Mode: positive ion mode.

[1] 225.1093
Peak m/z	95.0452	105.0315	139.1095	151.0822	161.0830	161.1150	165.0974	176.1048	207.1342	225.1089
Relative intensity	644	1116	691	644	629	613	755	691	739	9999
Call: Best ion formula, uncertain: C10H18NaO4+. This scan alone may not settle the call. Eluted at 144 s.

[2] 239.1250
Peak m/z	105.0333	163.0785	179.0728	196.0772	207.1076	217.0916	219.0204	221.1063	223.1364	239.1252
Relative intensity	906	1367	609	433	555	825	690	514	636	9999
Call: Best ion formula, uncertain: C11H20NaO4+. This scan alone may not settle the call. Eluted at 145 s.

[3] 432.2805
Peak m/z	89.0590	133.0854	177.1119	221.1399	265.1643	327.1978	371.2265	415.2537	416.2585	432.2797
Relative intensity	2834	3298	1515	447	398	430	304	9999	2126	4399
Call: [M+NH4]+ of C18H38O10, probably Nonaethylene glycol, OCCOCCOCCOCCOCCOCCOCCOCCOCCO. Confidence 0.87. Eluted at 146 s.
Structure candidates for C18H38O10 [M+NH4]+, most likely first: Nonaethylene glycol, OCCOCCOCCOCCOCCOCCOCCOCCOCCO (0.87); none of these (0.13)
Annotated peaks: 89.0590 C4H9O2+; 133.0854 C6H13O3+; 177.1119 C8H17O4+; 415.2537 C18H39O10+ (NH3 lost); 432.2797 C18H42NO10+ (precursor)

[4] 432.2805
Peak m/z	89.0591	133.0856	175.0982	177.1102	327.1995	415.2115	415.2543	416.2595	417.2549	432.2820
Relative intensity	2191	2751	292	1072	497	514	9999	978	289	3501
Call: [M+NH4]+ of C18H38O10, probably Nonaethylene glycol, OCCOCCOCCOCCOCCOCCOCCOCCOCCO. Likely class: Organooxygen compounds. Confidence 0.86. Eluted at 147 s.
Structure candidates for C18H38O10 [M+NH4]+, most likely first: Nonaethylene glycol, OCCOCCOCCOCCOCCOCCOCCOCCOCCO (0.86); none of these (0.14)
Annotated peaks: 89.0591 C4H9O2+; 133.0856 C6H13O3+; 327.1995 C14H31O8+; 415.2543 C18H39O10+ (NH3 lost); 432.2820 C18H42NO10+ (precursor)

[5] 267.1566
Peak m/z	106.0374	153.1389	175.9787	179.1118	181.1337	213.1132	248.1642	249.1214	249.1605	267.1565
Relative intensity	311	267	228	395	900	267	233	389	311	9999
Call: Ion formula C13H24NaO4+; adduct and structure open. This scan alone may not settle the call. Eluted at 147 s.

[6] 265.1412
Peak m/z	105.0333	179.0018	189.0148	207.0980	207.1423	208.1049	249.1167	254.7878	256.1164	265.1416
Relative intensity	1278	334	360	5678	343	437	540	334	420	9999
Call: Best ion formula, uncertain: C13H22NaO4+. Confidence 0.82. Eluted at 151 s.
Annotated peaks: 105.0333 C7H5O+; 207.0980 C10H16NaO3+ (C3H6O lost); 265.1416 C13H22NaO4+ (precursor)

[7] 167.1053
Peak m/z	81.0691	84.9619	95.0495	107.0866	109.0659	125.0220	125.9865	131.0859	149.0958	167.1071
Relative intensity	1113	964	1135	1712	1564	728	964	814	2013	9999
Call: Precursor loses H2O to 149.0958. Low-mass fragments fit 95.0495 C6H7O+, 81.0691 C6H9+. No formula scored well. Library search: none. Eluted at 151 s.

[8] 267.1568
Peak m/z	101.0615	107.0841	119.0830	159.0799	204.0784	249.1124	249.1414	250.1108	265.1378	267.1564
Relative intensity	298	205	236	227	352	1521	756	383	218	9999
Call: Ion formula C13H24NaO4+; adduct and structure open. This scan alone may not settle the call. Eluted at 153 s.

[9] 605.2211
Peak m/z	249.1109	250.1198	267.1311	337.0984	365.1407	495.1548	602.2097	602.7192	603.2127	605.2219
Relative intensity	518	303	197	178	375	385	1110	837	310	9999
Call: Best ion formula, uncertain: C28H38NaO13+. This scan alone may not settle the call. Eluted at 154 s.

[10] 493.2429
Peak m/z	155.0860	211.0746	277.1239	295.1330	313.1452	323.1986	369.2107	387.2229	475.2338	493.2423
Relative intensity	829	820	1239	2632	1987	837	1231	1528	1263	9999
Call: Precursor loses H2O to 475.2338. Low-mass fragments fit 155.0860 C12H11+. No formula scored well. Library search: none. Eluted at 155 s.

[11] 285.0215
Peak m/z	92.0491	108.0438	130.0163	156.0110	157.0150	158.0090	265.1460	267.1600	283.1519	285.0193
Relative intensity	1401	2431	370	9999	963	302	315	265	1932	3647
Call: [M+H]+ of C10H9ClN4O2S, probably Sulfachloropyridazine, Nc1ccc(S(=O)(=O)Nc2ccc(Cl)nn2)cc1. Confidence 0.87. Eluted at 155 s.
Structure candidates for C10H9ClN4O2S [M+H]+, most likely first: Sulfachloropyridazine, Nc1ccc(S(=O)(=O)Nc2ccc(Cl)nn2)cc1 (0.87); Sulfaclozine, Nc1ccc(S(=O)(=O)Nc2cncc(Cl)n2)cc1 (0.04); none of these (0.09)
Annotated peaks: 92.0491 C6H6N+; 108.0438 C6H6NO+; 156.0110 C6H6NO2S+; 285.0193 C10H10ClN4O2S+ (precursor)

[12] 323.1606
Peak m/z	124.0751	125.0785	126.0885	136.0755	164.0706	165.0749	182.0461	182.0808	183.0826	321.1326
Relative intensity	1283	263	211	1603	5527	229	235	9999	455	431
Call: Best ion formula, uncertain: C16H23N2O5+. Confidence 0.51. Eluted at 156 s.
Annotated peaks: 124.0751 C7H10NO+; 136.0755 C8H10NO+; 164.0706 C9H10NO2+; 182.0808 C9H12NO3+

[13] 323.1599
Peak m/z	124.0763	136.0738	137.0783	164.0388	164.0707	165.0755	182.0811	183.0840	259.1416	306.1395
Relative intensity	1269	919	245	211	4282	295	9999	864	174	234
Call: Best ion formula, uncertain: C16H23N2O5+. Confidence 0.51. Eluted at 157 s.
Annotated peaks: 124.0763 C7H10NO+; 164.0707 C9H10NO2+; 182.0811 C9H12NO3+

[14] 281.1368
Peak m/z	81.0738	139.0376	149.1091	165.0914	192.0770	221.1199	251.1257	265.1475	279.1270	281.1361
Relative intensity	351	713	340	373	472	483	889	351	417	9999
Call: Precursor loses CH2O to 251.1257. No formula scored well. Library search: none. Eluted at 157 s.

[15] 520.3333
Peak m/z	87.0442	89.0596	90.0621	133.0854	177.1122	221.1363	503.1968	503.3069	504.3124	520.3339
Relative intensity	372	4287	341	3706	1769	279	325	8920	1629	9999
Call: [M+NH4]+ of C22H46O12, probably undecaethylene glycol, OCCOCCOCCOCCOCCOCCOCCOCCOCCOCCOCCO. Likely class: Organooxygen compounds. Confidence 0.86. Eluted at 158 s.
Structure candidates for C22H46O12 [M+NH4]+, most likely first: undecaethylene glycol, OCCOCCOCCOCCOCCOCCOCCOCCOCCOCCOCCO (0.86); none of these (0.14)
Annotated peaks: 87.0442 C4H7O2+; 89.0596 C4H9O2+; 133.0854 C6H13O3+; 177.1122 C8H17O4+; 503.3069 C22H47O12+ (NH3 lost); 520.3339 C22H50NO12+ (precursor)

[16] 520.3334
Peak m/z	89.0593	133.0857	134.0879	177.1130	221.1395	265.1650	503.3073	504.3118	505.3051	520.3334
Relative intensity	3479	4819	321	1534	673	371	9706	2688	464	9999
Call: [M+NH4]+ of C22H46O12, probably undecaethylene glycol, OCCOCCOCCOCCOCCOCCOCCOCCOCCOCCOCCO. Likely class: Organooxygen compounds. Confidence 0.86. Eluted at 159 s.
Structure candidates for C22H46O12 [M+NH4]+, most likely first: undecaethylene glycol, OCCOCCOCCOCCOCCOCCOCCOCCOCCOCCOCCO (0.86); none of these (0.14)
Annotated peaks: 89.0593 C4H9O2+; 133.0857 C6H13O3+; 503.3073 C22H47O12+ (NH3 lost); 520.3334 C22H50NO12+ (precursor)

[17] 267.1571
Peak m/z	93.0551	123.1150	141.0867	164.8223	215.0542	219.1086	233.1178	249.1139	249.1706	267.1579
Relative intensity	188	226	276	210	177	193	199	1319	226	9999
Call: Best ion formula, uncertain: C15H23O4+. This scan alone may not settle the call. Eluted at 159 s.

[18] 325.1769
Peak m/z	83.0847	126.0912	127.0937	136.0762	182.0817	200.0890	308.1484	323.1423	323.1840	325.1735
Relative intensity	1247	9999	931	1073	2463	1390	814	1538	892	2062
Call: Best ion formula, uncertain: C16H25N2O5+. Confidence 0.58. Eluted at 160 s.
Annotated peaks: 83.0847 C6H11+; 126.0912 C7H12NO+; 136.0762 C8H10NO+; 182.0817 C9H12NO3+; 308.1484 C16H22NO5+ (NH3 lost); 325.1735 C16H25N2O5+ (precursor)

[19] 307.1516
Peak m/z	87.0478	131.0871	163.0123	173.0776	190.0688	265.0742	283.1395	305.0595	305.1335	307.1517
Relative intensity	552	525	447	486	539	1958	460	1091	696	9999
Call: Best ion formula, uncertain: C15H24NaO5+. Eluted at 161 s.

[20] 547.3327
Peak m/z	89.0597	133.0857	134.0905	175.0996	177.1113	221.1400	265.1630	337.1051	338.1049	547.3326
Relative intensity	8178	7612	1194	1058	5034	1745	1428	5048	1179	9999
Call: Tentatively dodecaethylene glycol, OCCOCCOCCOCCOCCOCCOCCOCCOCCOCCOCCOCCO (C24H50O13, [M+H]+). Likely class: Organooxygen compounds. Confidence 0.68. Eluted at 164 s.
Structure candidates for C24H50O13 [M+H]+, most likely first: dodecaethylene glycol, OCCOCCOCCOCCOCCOCCOCCOCCOCCOCCOCCOCCO (0.68); none of these (0.32)
Annotated peaks: 89.0597 C4H9O2+; 133.0857 C6H13O3+; 177.1113 C8H17O4+; 265.1630 C12H25O6+; 547.3326 C24H51O13+ (precursor)

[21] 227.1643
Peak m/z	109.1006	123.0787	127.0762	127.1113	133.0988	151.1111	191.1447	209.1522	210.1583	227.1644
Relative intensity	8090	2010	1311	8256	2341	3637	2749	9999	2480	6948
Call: Likely formula C13H22O3 ([M+H]+, ion C13H23O3+). This scan alone may not settle the call. Confidence 0.90. Eluted at 166 s.
Annotated peaks: 109.1006 C8H13+; 127.1113 C8H15O+; 151.1111 C10H15O+ (C3H8O2 lost); 209.1522 C13H21O2+ (H2O lost); 227.1644 C13H23O3+ (precursor)

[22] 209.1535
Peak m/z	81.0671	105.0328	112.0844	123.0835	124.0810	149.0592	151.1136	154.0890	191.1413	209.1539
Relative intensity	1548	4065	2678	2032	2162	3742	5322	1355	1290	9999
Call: Likely formula C13H20O2 ([M+H]+, ion C13H21O2+). Much of the strong signal is not assigned to this ion. Eluted at 167 s.

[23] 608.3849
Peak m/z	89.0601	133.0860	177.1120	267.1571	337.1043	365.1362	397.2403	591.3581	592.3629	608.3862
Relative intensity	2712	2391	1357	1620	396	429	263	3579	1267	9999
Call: [M+NH4]+ of C26H54O14, probably HO-PEG13-OH, OCCOCCOCCOCCOCCOCCOCCOCCOCCOCCOCCOCCOCCO. Confidence 0.80. Eluted at 168 s.
Structure candidates for C26H54O14 [M+NH4]+, most likely first: HO-PEG13-OH, OCCOCCOCCOCCOCCOCCOCCOCCOCCOCCOCCOCCOCCO (0.80); none of these (0.20)
Annotated peaks: 89.0601 C4H9O2+; 133.0860 C6H13O3+; 177.1120 C8H17O4+; 591.3581 C26H55O14+ (NH3 lost); 608.3862 C26H58NO14+ (precursor)

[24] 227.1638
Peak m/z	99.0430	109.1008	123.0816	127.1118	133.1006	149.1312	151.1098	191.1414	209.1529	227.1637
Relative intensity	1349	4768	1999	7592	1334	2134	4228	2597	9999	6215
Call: Likely formula C13H22O3 ([M+H]+, ion C13H23O3+). Confidence 0.88. Eluted at 169 s.
Structure candidates for C13H22O3 [M+H]+, most likely first: 6,6-dimethyl-2,5,10-undecanetrione, CC(=O)CCCC(C)(C)C(=O)CCC(C)=O (0.19); none of these (0.81)
Annotated peaks: 99.0430 C5H7O2+; 109.1008 C8H13+; 127.1118 C8H15O+; 133.1006 C10H13+ (C3H10O3 lost); 209.1529 C13H21O2+ (H2O lost); 227.1637 C13H23O3+ (precursor)

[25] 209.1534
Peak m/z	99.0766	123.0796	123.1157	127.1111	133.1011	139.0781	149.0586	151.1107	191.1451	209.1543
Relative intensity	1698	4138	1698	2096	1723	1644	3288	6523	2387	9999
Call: Ion formula C13H21O2+; adduct and structure open. Eluted at 170 s.

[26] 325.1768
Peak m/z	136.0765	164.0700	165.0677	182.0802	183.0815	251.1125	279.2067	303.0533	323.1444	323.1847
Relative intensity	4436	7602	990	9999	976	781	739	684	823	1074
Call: Best ion formula, uncertain: C16H25N2O5+. The call may need more than this one scan. Confidence 0.60. Eluted at 172 s.
Annotated peaks: 136.0765 C8H10NO+; 164.0700 C9H10NO2+; 182.0802 C9H12NO3+

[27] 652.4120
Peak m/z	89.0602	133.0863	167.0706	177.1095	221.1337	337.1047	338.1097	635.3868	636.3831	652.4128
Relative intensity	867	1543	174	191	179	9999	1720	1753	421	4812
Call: Best ion formula, uncertain: C28H62NO15+. Eluted at 172 s.

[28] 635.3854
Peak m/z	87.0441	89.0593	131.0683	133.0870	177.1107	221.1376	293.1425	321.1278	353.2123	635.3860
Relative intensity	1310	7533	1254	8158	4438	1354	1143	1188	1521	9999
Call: Best ion formula, uncertain: C28H59O15+. This scan alone may not settle the call. Eluted at 172 s.

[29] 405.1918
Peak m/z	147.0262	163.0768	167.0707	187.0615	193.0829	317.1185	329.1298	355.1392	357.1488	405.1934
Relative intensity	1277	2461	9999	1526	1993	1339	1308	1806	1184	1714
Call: Ion formula C22H29O7+; adduct and structure open. This scan alone may not settle the call. Eluted at 173 s.

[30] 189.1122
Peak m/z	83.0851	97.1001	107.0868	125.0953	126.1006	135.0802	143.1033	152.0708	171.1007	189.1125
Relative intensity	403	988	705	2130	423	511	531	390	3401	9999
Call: Tentatively Azelaic acid, O=C(O)CCCCCCCC(=O)O (C9H16O4, [M+H]+). Likely class: Fatty Acyls. This scan alone may not settle the call. Confidence 0.64. Eluted at 178 s.
Structure candidates for C9H16O4 [M+H]+, most likely first: Azelaic acid, O=C(O)CCCCCCCC(=O)O (0.64); none of these (0.36)
Annotated peaks: 83.0851 C6H11+; 97.1001 C7H13+ (C2H4O4 lost); 125.0953 C8H13O+ (CH2O2 + H2O lost); 135.0802 C9H11O+ (3 H2O lost); 171.1007 C9H15O3+ (H2O lost); 189.1125 C9H17O4+ (precursor)

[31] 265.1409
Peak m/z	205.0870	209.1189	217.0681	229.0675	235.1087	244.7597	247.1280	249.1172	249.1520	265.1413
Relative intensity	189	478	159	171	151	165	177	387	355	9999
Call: Best ion formula, uncertain: C13H22NaO4+. This scan alone may not settle the call. Eluted at 180 s.

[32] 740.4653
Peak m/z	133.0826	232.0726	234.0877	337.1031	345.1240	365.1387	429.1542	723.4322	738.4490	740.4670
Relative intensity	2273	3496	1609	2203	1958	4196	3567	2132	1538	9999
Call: Best ion formula, uncertain: C32H70NO17+. This scan alone may not settle the call. Eluted at 181 s.

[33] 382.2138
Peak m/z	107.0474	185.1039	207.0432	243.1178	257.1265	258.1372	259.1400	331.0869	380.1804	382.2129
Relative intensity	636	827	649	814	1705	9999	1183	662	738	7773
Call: Best ion formula, uncertain: C22H28N3O3+. This scan alone may not settle the call. Confidence 0.57. Eluted at 182 s.
Annotated peaks: 243.1178 C19H15+; 258.1372 C15H18N2O2+•; 382.2129 C22H28N3O3+ (precursor)

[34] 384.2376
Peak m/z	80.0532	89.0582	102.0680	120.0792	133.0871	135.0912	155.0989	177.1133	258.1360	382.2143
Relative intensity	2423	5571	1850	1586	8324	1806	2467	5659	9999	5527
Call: Best ion formula, uncertain: C20H34NO6+. This scan alone may not settle the call. Eluted at 185 s.

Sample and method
Source: Homo sapiens
Acquired on: maXis
Study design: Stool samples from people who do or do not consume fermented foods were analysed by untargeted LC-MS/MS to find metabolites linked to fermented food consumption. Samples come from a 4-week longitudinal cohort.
Material: feces
Study: Danone fermentation study
Repository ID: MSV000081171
